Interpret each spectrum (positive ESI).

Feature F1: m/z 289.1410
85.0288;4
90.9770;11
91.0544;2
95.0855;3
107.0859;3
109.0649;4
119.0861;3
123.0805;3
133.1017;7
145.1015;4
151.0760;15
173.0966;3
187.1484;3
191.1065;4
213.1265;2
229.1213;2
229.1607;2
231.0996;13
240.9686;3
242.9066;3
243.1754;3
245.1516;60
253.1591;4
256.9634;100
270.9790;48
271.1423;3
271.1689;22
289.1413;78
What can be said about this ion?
The ion is C15H22NaO4+. This scan alone may not settle the call. It comes off at 521 s.

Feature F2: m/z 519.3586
214.1594;18 C15H20N+
215.1675;2
216.1758;2
228.1752;2
229.1830;12 C16H23N+•
256.2062;8 C18H26N+
324.2689;4 C23H34N+
364.2666;1
475.3690;100 C32H47N2O+ (CO2 lost)
519.3589;52 C33H47N2O3+ precursor
Best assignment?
C33H47N2O3+; most likely C33H46N2O3 as [M+H]+. No structure assigned. It comes off at 524 s.

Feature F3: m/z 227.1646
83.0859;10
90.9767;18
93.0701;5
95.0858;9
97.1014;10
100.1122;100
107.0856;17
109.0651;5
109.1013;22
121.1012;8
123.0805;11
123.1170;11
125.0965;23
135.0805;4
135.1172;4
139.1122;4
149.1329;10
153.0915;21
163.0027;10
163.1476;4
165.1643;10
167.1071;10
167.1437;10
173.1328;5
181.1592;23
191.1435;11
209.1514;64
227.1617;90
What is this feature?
Mass differences fit 2 H2O to 191.1435, CH2O2 to 181.1592, C2H4O2 to 167.1437. By mass alone: 167.1437 C11H19O+, 167.1071 C10H15O2+, 165.1643 C12H21+, 153.0915 C9H13O2+, 149.1329 C11H17+, 125.0965 C8H13O+, 123.1170 C9H15+, 123.0805 C8H11O+, 121.1012 C9H13+, 109.1013 C8H13+, 107.0856 C8H11+, 97.1014 C7H13+, 95.0858 C7H11+, 83.0859 C6H11+. It comes off at 527 s.

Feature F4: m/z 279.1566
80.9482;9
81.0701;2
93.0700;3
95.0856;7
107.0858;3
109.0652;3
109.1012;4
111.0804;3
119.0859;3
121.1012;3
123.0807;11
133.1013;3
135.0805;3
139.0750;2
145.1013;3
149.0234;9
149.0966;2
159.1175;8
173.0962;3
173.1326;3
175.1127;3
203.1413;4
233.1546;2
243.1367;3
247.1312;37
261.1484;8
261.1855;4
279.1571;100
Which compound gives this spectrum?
Ranked ion formulas (unconfirmed): C14H24NaO4+ (score 0.30, explains 84%). Mass differences fit CH4O to 247.1312. By mass alone: 123.0807 C8H11O+, 121.1012 C9H13+, 111.0804 C7H11O+, 109.1012 C8H13+, 109.0652 C7H9O+, 107.0858 C8H11+, 95.0856 C7H11+, 93.0700 C7H9+, 81.0701 C6H9+. It comes off at 528 s.

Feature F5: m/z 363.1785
93.0701;1 C7H9+
109.1012;1
121.1011;2 C9H13+
123.0421;1
123.0803;1 C8H11O+
135.0806;1 C9H11O+
137.0966;1 C9H13O+
142.0399;1
151.0750;1 C9H11O2+
165.0910;1 C10H13O2+
179.0682;1 C8H12NaO3+
209.0803;2 C11H13O4+
215.1441;1 C15H19O+
219.1006;1
231.9794;1
262.7885;1
275.1618;20 C15H24NaO3+ (C3H4O3 lost)
303.1586;1 C18H23O4+ (H5NaO2 lost)
317.1726;3 C17H26NaO4+ (CH2O2 lost)
345.1682;4 C18H26NaO5+ (H2O lost)
345.2058;2
363.1785;100 C18H28NaO6+ precursor
What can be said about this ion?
C18H28NaO6+; most likely C18H28O6 as [M+Na]+. No structure assigned. It comes off at 532 s.

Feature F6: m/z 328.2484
81.0702;4 C6H9+
84.0447;1
93.0700;2
95.0858;6 C7H11+
98.0602;3
98.0966;3
99.0806;6 C6H11O+
107.0858;2
109.1015;1
112.1124;1
123.0806;6 C8H11O+
135.1174;2
140.1072;31 C8H14NO+
141.0912;6 C8H13O2+
158.1179;100 C8H16NO2+
176.1285;44 C8H18NO3+
310.2375;14 C18H32NO3+ (H2O lost)
328.2486;33 C18H34NO4+ precursor
What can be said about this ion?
[M+H]+ of C18H33NO4; probably CC(C)CC1NC(=O)CCCCCCCC(C)OC(=O)CC1O or a near isomer. It comes off at 533 s.
Structure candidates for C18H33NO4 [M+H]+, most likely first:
  CC(C)CC1NC(=O)CCCCCCCC(C)OC(=O)CC1O (0.32)
  not listed (0.68)

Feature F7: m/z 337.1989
81.0703;4 C6H9+
93.0704;5 C7H9+
95.0857;7 C7H11+
97.0650;4 C6H9O+
99.0443;4 C5H7O2+
105.0701;4 C8H9+
107.0855;6 C8H11+
109.0645;4 C7H9O+
109.1014;15 C8H13+
113.0592;4 C6H9O2+
119.0858;7 C9H11+
121.1012;8 C9H13+
123.0808;17 C8H11O+
131.0856;5 C10H11+
133.1010;7 C10H13+
137.0965;6 C9H13O+
151.0763;3 C9H11O2+
165.0907;4 C10H13O2+
173.1326;6 C13H17+
175.1117;4 C12H15O+
193.0862;5
207.1033;4
221.1178;4
273.2200;6
305.1728;6 C16H26NaO4+ (CH4O lost)
319.1903;11
319.2253;5
337.1985;100 C17H30NaO5+ precursor
Annotation?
Ion formula probably C17H30NaO5+. It comes off at 534 s.

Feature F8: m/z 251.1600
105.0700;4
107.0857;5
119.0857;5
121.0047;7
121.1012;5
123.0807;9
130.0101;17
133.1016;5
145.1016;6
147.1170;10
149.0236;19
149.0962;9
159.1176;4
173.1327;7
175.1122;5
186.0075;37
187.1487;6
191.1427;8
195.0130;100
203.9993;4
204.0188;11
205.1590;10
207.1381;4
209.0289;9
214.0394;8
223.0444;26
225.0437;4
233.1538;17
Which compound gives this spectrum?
By mass alone: 145.1016 C11H13+. It comes off at 535 s.

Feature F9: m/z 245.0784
99.0033;2
105.0337;7 C7H5O+ benzoyl
121.0286;3
149.0237;100 C8H5O3+ (C4H9NaO lost)
150.0270;4
167.0341;1
169.0243;1
175.0349;2
177.0549;10 C10H9O3+ (piece *C(=O)c1ccccc1C(=O)OCC)
185.0191;2
187.0349;7
203.0298;6
213.0144;6
213.0501;5
229.0092;22
231.0607;1
245.0788;62 C12H14NaO4+ precursor
Which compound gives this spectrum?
[M+Na]+ of C12H14O4, probably Diethyl phthalate, CCOC(=O)c1ccccc1C(=O)OCC. Class: Benzene and substituted derivatives. It comes off at 536 s.
Structure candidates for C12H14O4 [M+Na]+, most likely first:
  Diethyl phthalate, CCOC(=O)c1ccccc1C(=O)OCC (0.80)
  3,3-diethoxy-2-benzofuran-1-one, CCOC1(OCC)OC(=O)c2ccccc21 (0.09)
  diethyl benzene-1,4-dicarboxylate, CCOC(=O)c1ccc(C(=O)OCC)cc1 (0.04)
  diethyl (2E,6E)-octa-2,6-dien-4-ynedioate, CCOC(=O)C=CC#CC=CC(=O)OCC (0.03)
  not listed (0.04)

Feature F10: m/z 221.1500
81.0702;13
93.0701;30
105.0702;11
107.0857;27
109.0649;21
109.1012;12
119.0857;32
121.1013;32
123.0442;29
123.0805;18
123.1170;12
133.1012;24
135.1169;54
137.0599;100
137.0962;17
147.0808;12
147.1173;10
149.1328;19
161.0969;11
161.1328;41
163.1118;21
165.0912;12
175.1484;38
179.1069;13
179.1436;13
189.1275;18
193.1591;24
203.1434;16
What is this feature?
By mass alone: 123.1170 C9H15+, 109.1012 C8H13+, 81.0702 C6H9+. It comes off at 538 s.

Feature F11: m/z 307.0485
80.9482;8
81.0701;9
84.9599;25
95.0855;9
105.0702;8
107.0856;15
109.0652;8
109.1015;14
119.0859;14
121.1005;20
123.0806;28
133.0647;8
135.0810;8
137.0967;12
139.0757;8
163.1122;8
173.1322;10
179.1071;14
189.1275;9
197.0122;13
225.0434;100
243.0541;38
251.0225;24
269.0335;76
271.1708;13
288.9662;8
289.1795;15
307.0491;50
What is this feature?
Likely metal adduct ion. This scan alone may not settle the call. It comes off at 538 s.

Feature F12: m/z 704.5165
89.0600;30 C4H9O2+
97.0653;5 C6H9O+
101.0600;26 C5H9O2+
103.0756;100 C5H11O2+
115.0756;23 C6H11O2+
117.0912;58 C6H13O2+
147.1021;8 C7H15O3+
161.1177;44 C8H17O3+
175.1331;10 C9H19O3+
205.1443;5 C10H21O4+
219.1592;10 C11H23O4+
447.3473;9
472.0635;5
What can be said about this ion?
C34H74NO13+; most likely C34H70O13 as [M+NH4]+. No structure assigned. Class: Organooxygen compounds. It comes off at 539 s.

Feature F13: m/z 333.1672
81.0701;2 C6H9+
93.0704;2 C7H9+
95.0856;2 C7H11+
107.0856;14 C8H11+
109.0649;2 C7H9O+
109.1016;6 C8H13+
119.0864;2 C9H11+
121.1014;3 C9H13+
123.0804;2 C8H11O+
125.0962;2 C8H13O+
131.0864;2 C10H11+
133.1013;2 C10H13+
135.0806;12 C9H11O+
147.1167;2 C11H15+
151.0758;2 C9H11O2+
153.0912;11 C9H13O2+
157.1013;2 C12H13+
159.1171;2 C12H15+
161.0965;2 C11H13O+
163.1128;2 C11H15O+
173.1325;2 C13H17+
175.1127;2 C12H15O+
189.1267;3 C13H17O+
259.1327;7 C16H19O3+ (CH7NaO2 lost)
273.1454;2
287.1997;2
315.1953;5
333.1672;100 C17H26NaO5+ precursor
Identity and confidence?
C17H26NaO5+; most likely C17H26O5 as [M+Na]+. No structure assigned. This ion alone may not settle the call. It comes off at 543 s.

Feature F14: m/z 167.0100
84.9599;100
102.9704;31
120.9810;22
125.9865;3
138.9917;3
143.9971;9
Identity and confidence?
Reads as calcium adduct ion (CaC3H8N2O2Na+). It comes off at 545 s.

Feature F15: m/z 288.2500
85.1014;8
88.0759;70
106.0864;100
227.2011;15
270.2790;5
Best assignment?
By mass alone: 88.0759 C4H10NO+, 85.1014 C6H13+. It comes off at 550 s.

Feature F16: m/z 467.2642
79.0545;51 C6H7+
81.0339;14 C5H5O+
81.0700;43 C6H9+
85.0287;70 C4H5O2+
91.0392;45 C3H7O3+
91.0545;100 C7H7+
93.0700;54 C7H9+
95.0492;9 C6H7O+
95.0856;21 C7H11+
97.0285;55 C5H5O2+
97.0652;15 C6H9O+
105.0700;63 C8H9+
107.0858;32 C8H11+
117.0699;8 C9H9+
119.0857;26 C9H11+
121.1014;24 C9H13+
127.0393;33 C6H7O3+
131.0857;32 C10H11+
133.1016;49 C10H13+
135.1171;21 C10H15+
145.0498;17 C6H9O4+
145.1015;24 C11H13+
147.1172;26 C11H15+
159.1170;9 C12H15+
171.1170;20 C13H15+
305.2112;56 C19H29O3+
447.3473;22
467.2610;24 C25H39O8+ precursor
What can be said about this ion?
Probably MGMG 16:4, C25H40O9, as [M+H-H2O]+. It comes off at 551 s.

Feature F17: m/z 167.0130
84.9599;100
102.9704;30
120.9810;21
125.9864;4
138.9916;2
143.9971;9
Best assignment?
Likely inorganic or metal-containing ion. It comes off at 551 s.

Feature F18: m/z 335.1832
95.0858;6 C7H11+
105.0699;3 C8H9+
107.0856;3 C8H11+
109.1014;3 C8H13+
119.0858;3 C9H11+
121.1014;6 C9H13+
123.0806;7 C8H11O+
131.0862;2 C10H11+
135.1170;3 C10H15+
145.1018;2 C11H13+
147.1169;3 C11H15+
149.0969;4 C10H13O+
159.1175;3 C12H15+
191.1068;2 C12H15O2+
193.0846;3 C9H14NaO3+
213.1277;3 C15H17O+
245.1539;10 C16H21O2+ (CH7NaO3 lost)
261.1482;3 C16H21O3+ (CH7NaO2 lost)
271.1698;3
271.2064;8
275.1626;10 C15H24NaO3+ (C2H4O2 lost)
277.1398;2
277.1783;7 C15H26NaO3+ (C2H2O2 lost)
289.2145;3
299.2001;2
303.1953;7
317.1753;3
335.1827;100 C17H28NaO5+ precursor
Annotation?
Tentatively Arteether, CCOC1OC2OC3(C)CCC4C(C)CCC(C1C)C24OO3 (C17H28O5, [M+Na]+). It comes off at 554 s.
Structure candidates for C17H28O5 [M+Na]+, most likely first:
  Arteether, CCOC1OC2OC3(C)CCC4C(C)CCC(C1C)C24OO3 (0.57)
  CC(=O)OC1C(C(C)C)C2C(C(C)=O)CCC2C(C)(O)C1O (0.04)
  4beta-acetoxy-9beta-10beta-15alpha-trihydroxyprobotrydial, CC(=O)OC1CC(C)C2C(O)C(O)C3(C)CC(C)(C)C1C23O (0.03)
  not listed (0.36)

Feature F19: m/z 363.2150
81.0702;1
90.9764;1
93.0699;1
95.0858;1
107.0857;1
111.0809;1
123.0803;1
133.1009;1
139.0763;1
145.1020;1
159.1169;1
165.0905;1
167.0703;1
188.9655;1
192.1027;1
205.8923;1
275.1984;44 C16H28NaO2+ (C3H4O3 lost)
301.2139;15 C18H30NaO2+ (CH2O3 lost)
317.2100;5 C18H30NaO3+ (CH2O2 lost)
345.2050;23 C19H30NaO4+ (H2O lost)
363.2153;100 C19H32NaO5+ precursor
Which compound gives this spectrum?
C19H32NaO5+; most likely C19H32O5 as [M+Na]+. No structure assigned. It comes off at 554 s.

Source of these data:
Species: Pseudo-nitzschia multiseries
MS platform: Q-Exactive
Study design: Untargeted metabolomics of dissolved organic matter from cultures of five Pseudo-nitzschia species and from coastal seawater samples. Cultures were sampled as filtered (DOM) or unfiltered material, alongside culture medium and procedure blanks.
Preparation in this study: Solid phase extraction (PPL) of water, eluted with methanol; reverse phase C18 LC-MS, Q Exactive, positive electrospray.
Material: culture dissolved organic matter
Extract: filtered (DOM)
Study: Pseudonitzschia Metabolomes
Keywords: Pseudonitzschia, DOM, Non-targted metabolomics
